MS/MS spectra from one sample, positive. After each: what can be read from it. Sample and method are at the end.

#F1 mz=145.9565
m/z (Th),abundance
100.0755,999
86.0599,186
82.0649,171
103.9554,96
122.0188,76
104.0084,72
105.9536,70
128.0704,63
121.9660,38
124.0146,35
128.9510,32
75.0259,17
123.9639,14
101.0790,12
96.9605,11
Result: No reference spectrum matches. No formula scored well. Elutes at 502 s.

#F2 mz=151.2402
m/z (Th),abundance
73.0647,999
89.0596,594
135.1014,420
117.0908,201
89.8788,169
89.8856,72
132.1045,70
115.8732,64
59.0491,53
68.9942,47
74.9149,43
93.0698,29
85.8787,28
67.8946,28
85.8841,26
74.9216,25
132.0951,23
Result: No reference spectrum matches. No formula scored well. Elutes at 501 s.

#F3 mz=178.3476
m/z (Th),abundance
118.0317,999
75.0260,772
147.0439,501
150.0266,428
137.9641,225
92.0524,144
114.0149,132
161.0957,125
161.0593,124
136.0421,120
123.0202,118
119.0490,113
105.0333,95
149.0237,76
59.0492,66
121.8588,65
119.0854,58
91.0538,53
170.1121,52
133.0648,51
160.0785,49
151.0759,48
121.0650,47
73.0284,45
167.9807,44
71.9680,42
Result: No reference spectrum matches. No formula scored well. Elutes at 502 s.

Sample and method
Listed for the study as a whole: Aspergillaceae sp., Meruliaceae sp.
Instrument: Q Exactive Plus
Extract: 50/50 methanol/water
Material: unwetted wood shavings
Project: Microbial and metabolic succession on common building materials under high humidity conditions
Keywords: metabolomics, built environment, wood
MassIVE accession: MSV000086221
